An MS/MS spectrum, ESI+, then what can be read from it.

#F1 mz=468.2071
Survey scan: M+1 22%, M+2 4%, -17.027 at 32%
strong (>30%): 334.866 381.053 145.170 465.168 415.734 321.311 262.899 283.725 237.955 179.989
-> Unassigned. Retention 2078 s. Energy setting: 35.

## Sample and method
Listed for the study as a whole: Petroselinum crispum, blank sample
Acquired on: LTQ-FT (Thermo Fisher Scientific)
Sample: organism: Petroselinum crispum; treatment: greenhouse grown; tissue: shoot; cultivar: Paramount
Data set: LC-MS analysis of parsley
